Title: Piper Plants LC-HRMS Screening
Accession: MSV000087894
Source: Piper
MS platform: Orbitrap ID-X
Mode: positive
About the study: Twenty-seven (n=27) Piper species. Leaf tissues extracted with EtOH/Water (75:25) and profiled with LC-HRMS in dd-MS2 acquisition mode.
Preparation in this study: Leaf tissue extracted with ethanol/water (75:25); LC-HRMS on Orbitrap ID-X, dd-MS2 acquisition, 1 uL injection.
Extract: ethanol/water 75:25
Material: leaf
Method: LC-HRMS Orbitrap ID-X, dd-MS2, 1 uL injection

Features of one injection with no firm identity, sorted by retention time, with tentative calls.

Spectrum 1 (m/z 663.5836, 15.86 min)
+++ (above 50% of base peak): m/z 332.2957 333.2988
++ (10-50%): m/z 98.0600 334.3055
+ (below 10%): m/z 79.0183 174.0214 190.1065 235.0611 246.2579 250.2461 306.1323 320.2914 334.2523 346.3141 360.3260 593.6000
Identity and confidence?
Tentatively the lipid FA 18:3 amide of pyrrolidine (C22H37NO, [2M+H]+). Another ion of the same compound would help confirm this. Confidence 0.67.
Annotated peaks: 98.0600 C5H8NO+; 332.2957 C22H38NO+; 334.2523 C24H32N+; 360.3260 C24H42NO+

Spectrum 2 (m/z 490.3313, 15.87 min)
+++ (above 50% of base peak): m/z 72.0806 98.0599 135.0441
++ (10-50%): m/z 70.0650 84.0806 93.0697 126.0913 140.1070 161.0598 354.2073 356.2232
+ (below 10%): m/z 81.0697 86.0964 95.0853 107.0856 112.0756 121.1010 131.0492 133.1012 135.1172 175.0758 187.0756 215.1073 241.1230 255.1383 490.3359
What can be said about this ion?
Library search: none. Tentative formulas, best first: C32H44NO3+ (100% of fragment height). If right, neutral C32H43NO3, [M+H]+. If C32H44NO3+: fragments: 356.2232 C22H30NO3+, 354.2073 C22H28NO3+, 255.1383 C17H19O2+, 215.1073 C14H15O2+, 187.0756 C12H11O2+, 175.0758 C11H11O2+, 161.0598 C10H9O2+, 140.1070 C8H14NO+, 135.1172 C10H15+, 135.0441 C8H7O2+, 133.1012 C10H13+, 131.0492 C9H7O+, 126.0913 C7H12NO+, 112.0756 C6H10NO+, 98.0599 C5H8NO+, 93.0697 C7H9+, 84.0806 C5H10N+, 81.0697 C6H9+, 72.0806 C4H10N+, 70.0650 C4H8N+.

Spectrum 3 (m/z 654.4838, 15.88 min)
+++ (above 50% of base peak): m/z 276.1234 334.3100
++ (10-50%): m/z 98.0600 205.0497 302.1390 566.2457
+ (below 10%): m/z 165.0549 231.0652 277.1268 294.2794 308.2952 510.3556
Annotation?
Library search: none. Tentative formulas, best first: C39H64N3O5+ (79% of fragment height). By mass alone: 98.0600 C5H8NO+.

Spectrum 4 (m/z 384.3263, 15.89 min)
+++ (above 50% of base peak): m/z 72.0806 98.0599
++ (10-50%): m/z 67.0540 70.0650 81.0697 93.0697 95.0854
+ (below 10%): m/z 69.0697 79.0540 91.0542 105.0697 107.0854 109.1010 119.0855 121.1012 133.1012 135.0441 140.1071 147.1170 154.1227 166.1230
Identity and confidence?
Tentatively the lipid FA 22:5 amide of pyrrolidine (C26H41NO, [M+H]+). Confidence 0.67.
Annotated peaks: 67.0540 C5H7+; 70.0650 C4H8N+; 72.0806 C4H10N+; 79.0540 C6H7+; 81.0697 C6H9+; 91.0542 C7H7+; 93.0697 C7H9+; 95.0854 C7H11+; 98.0599 C5H8NO+; 105.0697 C8H9+; 107.0854 C8H11+; 109.1010 C8H13+; 119.0855 C9H11+; 121.1012 C9H13+; 133.1012 C10H13+; 140.1071 C8H14NO+; 154.1227 C9H16NO+

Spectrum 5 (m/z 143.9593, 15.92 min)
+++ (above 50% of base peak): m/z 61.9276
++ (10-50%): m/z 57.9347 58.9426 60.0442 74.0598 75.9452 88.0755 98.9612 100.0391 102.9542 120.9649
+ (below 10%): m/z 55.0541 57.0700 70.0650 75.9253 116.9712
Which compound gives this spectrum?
Reads as inorganic or metal-containing ion. Confidence 0.80.

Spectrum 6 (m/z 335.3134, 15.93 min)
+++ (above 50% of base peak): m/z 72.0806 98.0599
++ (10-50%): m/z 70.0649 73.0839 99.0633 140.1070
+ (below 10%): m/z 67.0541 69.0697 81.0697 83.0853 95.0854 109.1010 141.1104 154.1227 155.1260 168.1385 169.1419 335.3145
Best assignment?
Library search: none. No formula scored well. By mass alone: 98.0599 C5H8NO+, 95.0854 C7H11+, 81.0697 C6H9+, 72.0806 C4H10N+, 70.0649 C4H8N+, 69.0697 C5H9+.

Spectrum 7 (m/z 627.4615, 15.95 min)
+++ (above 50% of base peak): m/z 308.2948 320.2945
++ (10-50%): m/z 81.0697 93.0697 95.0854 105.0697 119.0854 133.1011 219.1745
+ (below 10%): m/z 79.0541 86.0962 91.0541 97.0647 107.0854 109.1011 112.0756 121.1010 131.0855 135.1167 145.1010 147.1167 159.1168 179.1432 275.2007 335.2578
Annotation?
The ion is C39H63O6+. A better scan would help confirm this. Some main peaks are unassigned, so the spectrum may be mixed.

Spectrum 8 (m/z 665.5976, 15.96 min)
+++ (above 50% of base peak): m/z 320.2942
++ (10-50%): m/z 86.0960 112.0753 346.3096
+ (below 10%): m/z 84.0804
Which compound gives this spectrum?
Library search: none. Tentative formulas, best first: C44H77N2O2+ (100% of fragment height). If C44H77N2O2+: main product ions: 346.3096 C23H40NO+, 320.2942 C21H38NO+, 112.0753 C6H10NO+, 86.0960 C5H12N+.
